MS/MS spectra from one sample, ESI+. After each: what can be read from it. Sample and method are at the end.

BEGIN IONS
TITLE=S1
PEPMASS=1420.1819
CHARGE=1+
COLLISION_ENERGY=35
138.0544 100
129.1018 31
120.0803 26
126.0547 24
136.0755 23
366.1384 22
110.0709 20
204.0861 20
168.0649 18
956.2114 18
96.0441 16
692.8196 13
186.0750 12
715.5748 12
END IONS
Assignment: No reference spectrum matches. Formula: undetermined. By mass alone: 168.0649 C8H10NO3+, 138.0544 C7H8NO2+, 136.0755 C8H10NO+, 129.1018 C6H13N2O+, 126.0547 C6H8NO2+, 120.0803 C8H10N+, 110.0709 C5H8N3+, 96.0441 C5H6NO+. Elutes at 7.7 min.

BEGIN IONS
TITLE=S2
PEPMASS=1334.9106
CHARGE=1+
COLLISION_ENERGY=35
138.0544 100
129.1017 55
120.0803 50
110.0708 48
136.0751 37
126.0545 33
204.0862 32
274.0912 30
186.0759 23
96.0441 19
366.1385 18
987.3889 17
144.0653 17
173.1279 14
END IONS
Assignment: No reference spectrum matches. Formula: undetermined. By mass alone: 173.1279 C8H17N2O2+, 144.0653 C6H10NO3+, 138.0544 C7H8NO2+, 136.0751 C8H10NO+, 129.1017 C6H13N2O+, 126.0545 C6H8NO2+, 120.0803 C8H10N+, 110.0708 C5H8N3+, 96.0441 C5H6NO+. Elutes at 7.7 min.

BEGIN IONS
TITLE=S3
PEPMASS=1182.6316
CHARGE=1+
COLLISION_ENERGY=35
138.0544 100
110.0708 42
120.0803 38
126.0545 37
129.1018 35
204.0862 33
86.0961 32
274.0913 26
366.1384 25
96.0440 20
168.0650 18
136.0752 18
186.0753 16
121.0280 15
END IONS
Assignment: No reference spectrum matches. Formula: undetermined. By mass alone: 168.0650 C8H10NO3+, 138.0544 C7H8NO2+, 136.0752 C8H10NO+, 129.1018 C6H13N2O+, 126.0545 C6H8NO2+, 120.0803 C8H10N+, 110.0708 C5H8N3+, 96.0440 C5H6NO+, 86.0961 C5H12N+. Elutes at 7.7 min.

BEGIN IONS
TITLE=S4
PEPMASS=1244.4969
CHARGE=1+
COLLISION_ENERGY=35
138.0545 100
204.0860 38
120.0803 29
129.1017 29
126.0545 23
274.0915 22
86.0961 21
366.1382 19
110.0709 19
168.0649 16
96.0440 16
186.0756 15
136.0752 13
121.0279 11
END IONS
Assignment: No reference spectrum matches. Formula: undetermined. By mass alone: 168.0649 C8H10NO3+, 138.0545 C7H8NO2+, 136.0752 C8H10NO+, 129.1017 C6H13N2O+, 126.0545 C6H8NO2+, 120.0803 C8H10N+, 110.0709 C5H8N3+, 96.0440 C5H6NO+, 86.0961 C5H12N+. Elutes at 7.8 min.

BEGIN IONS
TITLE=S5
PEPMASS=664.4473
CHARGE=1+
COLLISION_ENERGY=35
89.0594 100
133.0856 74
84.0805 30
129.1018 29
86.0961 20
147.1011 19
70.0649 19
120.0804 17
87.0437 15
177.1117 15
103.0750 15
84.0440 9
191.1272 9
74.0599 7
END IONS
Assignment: Best ion formula, uncertain: C30H66NO14+. The call may need more than this one scan. Confidence 0.82. Elutes at 7.6 min.
Fragment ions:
87.0437 C4H7O2+
89.0594 C4H9O2+
103.0750 C5H11O2+
133.0856 C6H13O3+
147.1011 C7H15O3+
177.1117 C8H17O4+
191.1272 C9H19O4+

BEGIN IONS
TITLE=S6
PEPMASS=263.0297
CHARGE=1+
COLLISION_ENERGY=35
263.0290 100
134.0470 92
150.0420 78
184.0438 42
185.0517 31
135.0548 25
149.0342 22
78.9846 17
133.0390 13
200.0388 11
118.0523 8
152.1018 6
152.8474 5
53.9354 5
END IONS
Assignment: Likely 6-(difluoromethoxy)-2-methylsulfonyl-1H-benzimidazole, CS(=O)(=O)c1nc2ccc(OC(F)F)cc2[nH]1 (C9H8F2N2O3S, [M+H]+). Likely class: Benzimidazoles. Confidence 0.76. Elutes at 7.7 min.
Fragment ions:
78.9846 CH3O2S+ (loss of C8H6F2N2O)
133.0390 C7H5N2O+ (loss of C2H4F2O2S)
134.0470 C7H6N2O+•
135.0548 C7H7N2O+ (loss of C2H2F2O2S)
149.0342 C7H5N2O2+ (loss of C2H4F2OS)
150.0420 C7H6N2O2+•
184.0438 C8H6F2N2O+•
185.0517 C8H7F2N2O+ (*c1nc2ccc(OC(F)F)cc2[nH]1)
200.0388 C8H6F2N2O2+•
263.0290 precursor
Ranked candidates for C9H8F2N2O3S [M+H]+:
0.76 6-(difluoromethoxy)-2-methylsulfonyl-1H-benzimidazole, CS(=O)(=O)c1nc2ccc(OC(F)F)cc2[nH]1
0.24 none of these

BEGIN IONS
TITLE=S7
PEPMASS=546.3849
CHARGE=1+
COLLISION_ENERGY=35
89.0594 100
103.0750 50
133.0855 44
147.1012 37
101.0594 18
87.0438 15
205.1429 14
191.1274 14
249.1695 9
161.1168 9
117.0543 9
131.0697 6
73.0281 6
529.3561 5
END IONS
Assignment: Best ion formula, uncertain: C25H56NO11+. Likely class: Organooxygen compounds. Confidence 0.61. Elutes at 7.7 min.
Fragment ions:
73.0281 C3H5O2+
87.0438 C4H7O2+
89.0594 C4H9O2+
101.0594 C5H9O2+
103.0750 C5H11O2+
117.0543 C5H9O3+
131.0697 C6H11O3+
133.0855 C6H13O3+
147.1012 C7H15O3+
161.1168 C8H17O3+
191.1274 C9H19O4+
205.1429 C10H21O4+
249.1695 C12H25O5+
529.3561 C25H53O11+ (loss of NH3)
Ranked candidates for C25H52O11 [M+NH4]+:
0.24 CCCCOCCOCCOCCOCCOCCOCCOCCOCCOCCOCCOC
0.76 none of these

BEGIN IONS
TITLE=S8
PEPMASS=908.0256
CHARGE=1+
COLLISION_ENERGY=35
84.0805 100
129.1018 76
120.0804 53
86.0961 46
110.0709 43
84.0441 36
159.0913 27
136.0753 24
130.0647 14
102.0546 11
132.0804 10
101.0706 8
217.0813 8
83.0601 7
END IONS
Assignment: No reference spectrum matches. Formula: undetermined. By mass alone: 159.0913 C10H11N2+, 136.0753 C8H10NO+, 132.0804 C9H10N+, 130.0647 C9H8N+, 129.1018 C6H13N2O+, 120.0804 C8H10N+, 110.0709 C5H8N3+, 102.0546 C4H8NO2+, 101.0706 C4H9N2O+, 86.0961 C5H12N+, 84.0805 C5H10N+, 84.0441 C4H6NO+, 83.0601 C4H7N2+. Elutes at 7.7 min.

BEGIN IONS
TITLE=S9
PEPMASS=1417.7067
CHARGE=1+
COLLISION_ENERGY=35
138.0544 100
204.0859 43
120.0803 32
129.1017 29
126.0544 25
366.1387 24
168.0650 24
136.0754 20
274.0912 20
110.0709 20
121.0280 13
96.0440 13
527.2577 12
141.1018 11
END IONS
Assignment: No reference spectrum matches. Formula: undetermined. By mass alone: 168.0650 C8H10NO3+, 141.1018 C7H13N2O+, 138.0544 C7H8NO2+, 136.0754 C8H10NO+, 129.1017 C6H13N2O+, 126.0544 C6H8NO2+, 120.0803 C8H10N+, 110.0709 C5H8N3+, 96.0440 C5H6NO+. Elutes at 7.7 min.

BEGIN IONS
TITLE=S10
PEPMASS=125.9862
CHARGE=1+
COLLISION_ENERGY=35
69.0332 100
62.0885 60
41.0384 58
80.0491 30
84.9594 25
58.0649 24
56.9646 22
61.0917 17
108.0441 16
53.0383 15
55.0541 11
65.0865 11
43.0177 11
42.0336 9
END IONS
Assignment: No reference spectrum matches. Formula: undetermined. The spectrum may be mixed. Elutes at 7.7 min.

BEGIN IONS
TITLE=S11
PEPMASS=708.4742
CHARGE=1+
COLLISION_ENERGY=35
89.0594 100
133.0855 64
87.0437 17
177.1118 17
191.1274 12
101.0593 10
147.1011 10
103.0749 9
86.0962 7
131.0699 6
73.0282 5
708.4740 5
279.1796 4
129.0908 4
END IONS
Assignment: Ion C32H70NO15+, likely [M+NH4]+ of C32H66O15; structure open. Likely class: Organooxygen compounds. Confidence 0.83. Elutes at 7.7 min.
Fragment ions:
73.0282 C3H5O2+
87.0437 C4H7O2+
89.0594 C4H9O2+
101.0593 C5H9O2+
103.0749 C5H11O2+
129.0908 C7H13O2+
131.0699 C6H11O3+
133.0855 C6H13O3+
147.1011 C7H15O3+
177.1118 C8H17O4+
191.1274 C9H19O4+
279.1796 C13H27O6+
708.4740 precursor

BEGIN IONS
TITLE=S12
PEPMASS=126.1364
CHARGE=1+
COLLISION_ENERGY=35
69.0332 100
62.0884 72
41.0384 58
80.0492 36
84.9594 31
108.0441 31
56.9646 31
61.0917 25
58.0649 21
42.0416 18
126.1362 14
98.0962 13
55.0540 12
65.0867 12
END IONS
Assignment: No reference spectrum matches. Formula: undetermined. The spectrum may be mixed. Elutes at 7.7 min.

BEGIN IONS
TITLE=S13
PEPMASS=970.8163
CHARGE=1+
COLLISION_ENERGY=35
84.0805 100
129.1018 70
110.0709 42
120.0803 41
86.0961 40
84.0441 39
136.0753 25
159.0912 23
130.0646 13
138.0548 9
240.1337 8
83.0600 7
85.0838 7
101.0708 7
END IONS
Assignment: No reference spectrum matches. Formula: undetermined. By mass alone: 159.0912 C10H11N2+, 138.0548 C7H8NO2+, 136.0753 C8H10NO+, 130.0646 C9H8N+, 129.1018 C6H13N2O+, 120.0803 C8H10N+, 110.0709 C5H8N3+, 101.0708 C4H9N2O+, 86.0961 C5H12N+, 84.0805 C5H10N+, 84.0441 C4H6NO+, 83.0600 C4H7N2+. Elutes at 7.7 min.

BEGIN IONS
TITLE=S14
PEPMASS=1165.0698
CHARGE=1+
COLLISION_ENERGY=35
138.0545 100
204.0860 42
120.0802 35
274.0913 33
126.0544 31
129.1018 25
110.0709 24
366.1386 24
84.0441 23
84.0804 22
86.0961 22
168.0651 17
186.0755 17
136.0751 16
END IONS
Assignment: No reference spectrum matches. Formula: undetermined. By mass alone: 168.0651 C8H10NO3+, 138.0545 C7H8NO2+, 136.0751 C8H10NO+, 129.1018 C6H13N2O+, 126.0544 C6H8NO2+, 120.0802 C8H10N+, 110.0709 C5H8N3+, 86.0961 C5H12N+, 84.0804 C5H10N+, 84.0441 C4H6NO+. Elutes at 7.8 min.

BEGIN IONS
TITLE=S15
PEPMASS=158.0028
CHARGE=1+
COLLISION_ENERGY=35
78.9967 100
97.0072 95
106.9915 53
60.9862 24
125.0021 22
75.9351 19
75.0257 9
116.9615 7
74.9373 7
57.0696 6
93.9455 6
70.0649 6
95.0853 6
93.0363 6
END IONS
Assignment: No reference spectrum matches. Formula: undetermined. Elutes at 7.6 min.

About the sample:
Source: Homo sapiens
Acquired on: Thermo Orbitrap Fusion Lumos Tribrid
Run details: material: bone marrow serum; treatment: CD19 CAR T cell therapy; method: reversed-phase positive; clinical group: leukemia, long-term responder to CD19 CAR T therapy; time: day 28 after CAR T infusion; sample source: Bone marrow serum
Title: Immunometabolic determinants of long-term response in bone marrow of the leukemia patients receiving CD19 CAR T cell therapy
